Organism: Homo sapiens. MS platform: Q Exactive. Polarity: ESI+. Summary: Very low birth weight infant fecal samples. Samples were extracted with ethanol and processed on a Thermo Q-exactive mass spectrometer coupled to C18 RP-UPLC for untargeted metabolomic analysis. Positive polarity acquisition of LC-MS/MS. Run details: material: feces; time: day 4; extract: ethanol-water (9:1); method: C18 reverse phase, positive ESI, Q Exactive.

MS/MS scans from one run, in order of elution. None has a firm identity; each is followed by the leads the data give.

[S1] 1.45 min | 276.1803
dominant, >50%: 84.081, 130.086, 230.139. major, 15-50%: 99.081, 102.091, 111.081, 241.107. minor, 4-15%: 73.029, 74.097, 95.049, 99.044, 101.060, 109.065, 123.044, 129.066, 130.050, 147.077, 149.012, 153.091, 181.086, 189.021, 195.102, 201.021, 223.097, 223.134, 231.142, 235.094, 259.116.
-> The ion is C13H26NO5+. This scan alone may not settle the call.
Peak formulas, by exact mass: 230.139 C11H20NO4+; 223.134 C13H19O3+; 195.102 C11H15O3+; 181.086 C10H13O3+; 130.086 C6H12NO2+; 130.050 C5H8NO3+; 123.044 C7H7O2+; 111.081 C7H11O+; 109.065 C7H9O+; 102.091 C5H12NO+; 101.060 C5H9O2+; 99.081 C6H11O+; 99.044 C5H7O2+; 95.049 C6H7O+; 84.081 C5H10N+; 74.097 C4H12N+; 73.029 C3H5O2+

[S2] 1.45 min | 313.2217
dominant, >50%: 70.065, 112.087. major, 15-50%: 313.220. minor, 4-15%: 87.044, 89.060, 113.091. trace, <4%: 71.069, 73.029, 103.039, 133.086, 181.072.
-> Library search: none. No confident formula. Low-mass fragments fit 89.060 C4H9O2+, 70.065 C4H8N+. Possible markers: 70.065 (proline immonium).

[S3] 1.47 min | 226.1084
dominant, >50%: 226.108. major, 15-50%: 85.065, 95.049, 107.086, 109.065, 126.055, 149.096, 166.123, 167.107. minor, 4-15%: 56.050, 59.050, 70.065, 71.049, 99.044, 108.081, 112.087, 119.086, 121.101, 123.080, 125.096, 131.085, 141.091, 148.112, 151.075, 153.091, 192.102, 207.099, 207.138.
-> Ion C11H16NO4+, likely [M+H]+ of C11H15NO4; structure open. This scan alone may not settle the call.
Peak formulas, by exact mass: 226.108 C11H16NO4+ (precursor); 167.107 C10H15O2+; 153.091 C9H13O2+; 151.075 C9H11O2+; 149.096 C10H13O+; 148.112 C10H14N+; 141.091 C8H13O2+; 131.085 C10H11+; 126.055 C6H8NO2+; 125.096 C8H13O+; 123.080 C8H11O+; 121.101 C9H13+; 119.086 C9H11+; 109.065 C7H9O+; 108.081 C7H10N+; 107.086 C8H11+; 99.044 C5H7O2+; 95.049 C6H7O+; 85.065 C5H9O+; 71.049 C4H7O+; 70.065 C4H8N+; 59.050 C3H7O+; 56.050 C3H6N+

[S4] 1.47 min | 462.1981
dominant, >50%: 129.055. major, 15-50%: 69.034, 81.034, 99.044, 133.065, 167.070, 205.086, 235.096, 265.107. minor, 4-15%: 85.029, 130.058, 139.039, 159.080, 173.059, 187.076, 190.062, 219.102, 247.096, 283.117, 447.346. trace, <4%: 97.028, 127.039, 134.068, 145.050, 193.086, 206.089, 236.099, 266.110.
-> Ion C20H32NO11+, likely [M+NH4]+ of C20H28O11; structure open.
Peak formulas, by exact mass: 283.117 C14H19O6+; 265.107 C14H17O5+; 247.096 C14H15O4+; 235.096 C13H15O4+; 219.102 C13H15O3+; 205.086 C12H13O3+; 187.076 C12H11O2+; 173.059 C11H9O2+; 167.070 C9H11O3+; 159.080 C11H11O+; 139.039 C7H7O3+; 133.065 C9H9O+; 129.055 C6H9O3+; 99.044 C5H7O2+; 85.029 C4H5O2+; 81.034 C5H5O+; 69.034 C4H5O+

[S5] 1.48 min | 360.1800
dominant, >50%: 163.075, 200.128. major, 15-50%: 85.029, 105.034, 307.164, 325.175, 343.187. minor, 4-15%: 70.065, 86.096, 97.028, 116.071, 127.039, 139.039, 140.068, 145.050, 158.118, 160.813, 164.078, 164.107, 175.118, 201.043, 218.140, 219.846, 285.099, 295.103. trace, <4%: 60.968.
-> Ion formula probably C20H26NO5+.
Peak formulas, by exact mass: 218.140 C10H20NO4+; 200.128 C10H18NO3+; 164.107 C10H14NO+; 163.075 C10H11O2+; 158.118 C8H16NO2+; 145.050 C6H9O4+; 139.039 C7H7O3+; 127.039 C6H7O3+; 116.071 C5H10NO2+; 105.034 C7H5O+; 97.028 C5H5O2+; 86.096 C5H12N+; 85.029 C4H5O2+; 70.065 C4H8N+
Possible structures for C20H22O5 [M+NH4]+ (probability): 22% Di(propylene glycol) dibenzoate, CC(COCC(C)OC(=O)c1ccccc1)OC(=O)c1ccccc1; 4% 2-(2-benzoyloxypropoxy)propyl benzoate, CC(COC(=O)c1ccccc1)OCC(C)OC(=O)c1ccccc1; 74% none of these

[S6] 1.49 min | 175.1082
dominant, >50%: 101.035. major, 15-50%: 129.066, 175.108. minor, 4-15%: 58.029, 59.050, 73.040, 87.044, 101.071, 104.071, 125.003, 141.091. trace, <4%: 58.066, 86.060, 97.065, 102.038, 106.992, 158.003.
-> Ion C7H15N2O3+, likely [M+H]+ of C7H14N2O3; structure open.
Peak formulas, by exact mass: 175.108 C7H15N2O3+ (precursor); 129.066 C5H9N2O2+; 104.071 C4H10NO2+; 101.071 C4H9N2O+; 101.035 C3H5N2O2+; 87.044 C4H7O2+; 73.040 C2H5N2O+; 59.050 C3H7O+; 58.029 C2H4NO+
Possible structures for C7H14N2O3 [M+H]+ (probability): 34% 4,5-diethoxyimidazolidin-2-one, CCOC1NC(=O)NC1OCC; 66% none of these

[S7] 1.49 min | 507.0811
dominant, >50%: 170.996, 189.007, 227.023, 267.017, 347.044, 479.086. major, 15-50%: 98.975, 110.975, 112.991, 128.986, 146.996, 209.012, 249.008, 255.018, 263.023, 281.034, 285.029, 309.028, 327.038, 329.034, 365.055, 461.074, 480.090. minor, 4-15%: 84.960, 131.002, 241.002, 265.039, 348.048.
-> Likely metal adduct ion.

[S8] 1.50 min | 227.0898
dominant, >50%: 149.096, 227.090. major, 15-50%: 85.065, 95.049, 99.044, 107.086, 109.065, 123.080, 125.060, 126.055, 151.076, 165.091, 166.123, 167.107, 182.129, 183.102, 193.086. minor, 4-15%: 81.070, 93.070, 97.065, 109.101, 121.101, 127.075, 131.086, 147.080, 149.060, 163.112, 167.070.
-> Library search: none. No confident formula. Low-mass fragments fit 121.101 C9H13+, 109.101 C8H13+, 107.086 C8H11+, 93.070 C7H9+, 81.070 C6H9+.

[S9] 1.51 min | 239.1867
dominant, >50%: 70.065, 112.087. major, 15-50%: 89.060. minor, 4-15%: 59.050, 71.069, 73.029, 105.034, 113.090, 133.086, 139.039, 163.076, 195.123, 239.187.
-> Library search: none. No confident formula. Low-mass fragments fit 70.065 C4H8N+. Possible markers: 70.065 (proline immonium).

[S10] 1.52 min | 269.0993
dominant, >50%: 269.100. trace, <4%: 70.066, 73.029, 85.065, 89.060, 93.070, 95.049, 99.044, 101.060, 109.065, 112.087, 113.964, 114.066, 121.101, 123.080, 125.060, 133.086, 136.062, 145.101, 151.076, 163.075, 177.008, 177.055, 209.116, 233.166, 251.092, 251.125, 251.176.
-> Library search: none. No confident formula. Low-mass fragments fit 145.101 C11H13+, 93.070 C7H9+, 89.060 C4H9O2+, 73.029 C3H5O2+, 70.066 C4H8N+. Possible markers: 89.060 (polyethylene glycol unit), 70.066 (proline immonium).

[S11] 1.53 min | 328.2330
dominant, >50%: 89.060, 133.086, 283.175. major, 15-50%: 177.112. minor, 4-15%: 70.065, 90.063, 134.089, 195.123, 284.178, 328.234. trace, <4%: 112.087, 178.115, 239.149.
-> Tentatively CCOCCOCCOCCOCCOCCOCCO (C14H30O7, [M+NH4]+).
Peak formulas, by exact mass: 328.234 C14H34NO7+ (precursor); 283.175 C12H27O7+; 195.123 C8H19O5+; 177.112 C8H17O4+; 133.086 C6H13O3+; 89.060 C4H9O2+
Possible structures for C14H30O7 [M+NH4]+ (probability): 62% CCOCCOCCOCCOCCOCCOCCO; 38% none of these

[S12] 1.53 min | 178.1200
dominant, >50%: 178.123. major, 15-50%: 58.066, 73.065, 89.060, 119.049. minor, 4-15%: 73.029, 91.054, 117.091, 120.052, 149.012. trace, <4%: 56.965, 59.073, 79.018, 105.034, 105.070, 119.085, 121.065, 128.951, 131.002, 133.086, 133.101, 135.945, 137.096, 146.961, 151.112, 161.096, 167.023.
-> Ion C11H16NO+, likely [M+H]+ of C11H15NO; structure open.
Peak formulas, by exact mass: 178.123 C11H16NO+ (precursor); 137.096 C9H13O+; 133.101 C10H13+; 119.049 C8H7O+; 91.054 C7H7+; 73.065 C4H9O+; 58.066 C3H8N+

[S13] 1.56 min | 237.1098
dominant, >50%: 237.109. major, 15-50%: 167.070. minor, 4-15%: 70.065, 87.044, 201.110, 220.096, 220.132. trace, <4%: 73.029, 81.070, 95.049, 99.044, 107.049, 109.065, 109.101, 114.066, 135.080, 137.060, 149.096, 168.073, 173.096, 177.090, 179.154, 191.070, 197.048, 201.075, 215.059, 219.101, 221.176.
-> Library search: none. No confident formula. Low-mass fragments fit 109.101 C8H13+, 87.044 C4H7O2+, 81.070 C6H9+, 73.029 C3H5O2+, 70.065 C4H8N+. Possible markers: 70.065 (proline immonium).

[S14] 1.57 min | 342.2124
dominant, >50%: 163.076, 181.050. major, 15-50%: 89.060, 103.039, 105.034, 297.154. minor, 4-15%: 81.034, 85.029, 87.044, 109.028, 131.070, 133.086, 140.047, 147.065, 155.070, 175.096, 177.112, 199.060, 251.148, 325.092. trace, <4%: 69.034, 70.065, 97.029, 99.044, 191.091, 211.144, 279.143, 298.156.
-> Ion C14H32NO8+, likely [M+NH4]+ of C14H28O8; structure open.
Peak formulas, by exact mass: 297.154 C12H25O8+; 251.148 C11H23O6+; 181.050 C9H9O4+; 177.112 C8H17O4+; 175.096 C8H15O4+; 163.076 C10H11O2+; 155.070 C8H11O3+; 147.065 C6H11O4+; 133.086 C6H13O3+; 131.070 C6H11O3+; 109.028 C6H5O2+; 105.034 C7H5O+; 103.039 C4H7O3+; 89.060 C4H9O2+; 87.044 C4H7O2+; 85.029 C4H5O2+; 81.034 C5H5O+
Possible structures for C14H28O8 [M+NH4]+ (probability): 12% CCOC(=O)COCCOCCOCCOCCOCCO; 88% none of these

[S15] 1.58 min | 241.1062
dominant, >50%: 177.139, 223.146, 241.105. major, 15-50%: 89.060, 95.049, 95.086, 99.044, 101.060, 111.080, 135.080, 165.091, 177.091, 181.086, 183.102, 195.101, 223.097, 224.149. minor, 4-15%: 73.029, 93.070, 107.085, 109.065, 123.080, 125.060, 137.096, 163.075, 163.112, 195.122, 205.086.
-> The ion is C12H17O5+. This scan alone may not settle the call.
Peak formulas, by exact mass: 241.105 C12H17O5+ (precursor); 223.097 C12H15O4+; 205.086 C12H13O3+; 195.101 C11H15O3+; 183.102 C10H15O3+; 181.086 C10H13O3+; 177.091 C11H13O2+; 165.091 C10H13O2+; 163.112 C11H15O+; 163.075 C10H11O2+; 137.096 C9H13O+; 135.080 C9H11O+; 125.060 C7H9O2+; 123.080 C8H11O+; 111.080 C7H11O+; 109.065 C7H9O+; 107.085 C8H11+; 101.060 C5H9O2+; 99.044 C5H7O2+; 95.086 C7H11+; 95.049 C6H7O+; 93.070 C7H9+; 89.060 C4H9O2+; 73.029 C3H5O2+

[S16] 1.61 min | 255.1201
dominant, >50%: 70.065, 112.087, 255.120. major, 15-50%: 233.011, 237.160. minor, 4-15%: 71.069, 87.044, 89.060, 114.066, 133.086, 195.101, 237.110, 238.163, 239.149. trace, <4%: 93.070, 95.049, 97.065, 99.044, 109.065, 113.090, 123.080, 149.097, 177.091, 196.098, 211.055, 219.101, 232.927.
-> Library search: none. No confident formula. Low-mass fragments fit 89.060 C4H9O2+, 87.044 C4H7O2+, 70.065 C4H8N+. Possible markers: 70.065 (proline immonium).

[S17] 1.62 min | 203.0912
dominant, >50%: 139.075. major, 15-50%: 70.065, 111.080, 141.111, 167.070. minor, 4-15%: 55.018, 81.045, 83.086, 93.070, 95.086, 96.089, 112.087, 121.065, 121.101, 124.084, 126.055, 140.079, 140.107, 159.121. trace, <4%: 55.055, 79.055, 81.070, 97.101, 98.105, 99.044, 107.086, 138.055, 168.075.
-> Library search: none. No confident formula. Precursor loses 2 H2O to 167.070, CH2O2 + H2O to 139.075. Low-mass fragments fit 95.086 C7H11+, 93.070 C7H9+, 83.086 C6H11+, 70.065 C4H8N+. Possible markers: 70.065 (proline immonium).

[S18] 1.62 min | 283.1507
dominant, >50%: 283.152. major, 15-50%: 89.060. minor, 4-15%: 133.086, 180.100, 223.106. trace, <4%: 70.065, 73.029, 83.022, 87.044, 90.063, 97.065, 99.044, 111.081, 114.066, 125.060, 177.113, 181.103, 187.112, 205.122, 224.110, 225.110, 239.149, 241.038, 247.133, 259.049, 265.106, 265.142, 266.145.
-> Ion C13H24NaO5+, likely [M+Na]+ of C13H24O5; structure open. This scan alone may not settle the call.
Peak formulas, by exact mass: 283.152 C13H24NaO5+ (precursor); 265.142 C13H22NaO4+; 177.113 C8H17O4+; 133.086 C6H13O3+; 125.060 C7H9O2+; 99.044 C5H7O2+; 89.060 C4H9O2+; 87.044 C4H7O2+; 73.029 C3H5O2+

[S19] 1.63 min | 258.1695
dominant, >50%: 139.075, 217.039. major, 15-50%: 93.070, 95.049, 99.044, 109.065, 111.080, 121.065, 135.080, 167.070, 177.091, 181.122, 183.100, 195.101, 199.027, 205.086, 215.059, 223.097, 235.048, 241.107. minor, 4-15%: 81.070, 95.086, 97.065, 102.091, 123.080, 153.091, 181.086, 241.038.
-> Ion C13H24NO4+, likely [M+NH4]+ of C13H20O4; structure open.
Peak formulas, by exact mass: 195.101 C11H15O3+; 181.122 C11H17O2+; 181.086 C10H13O3+; 177.091 C11H13O2+; 153.091 C9H13O2+; 139.075 C8H11O2+; 135.080 C9H11O+; 123.080 C8H11O+; 121.065 C8H9O+; 111.080 C7H11O+; 109.065 C7H9O+; 99.044 C5H7O2+; 97.065 C6H9O+; 95.086 C7H11+; 95.049 C6H7O+; 93.070 C7H9+; 81.070 C6H9+
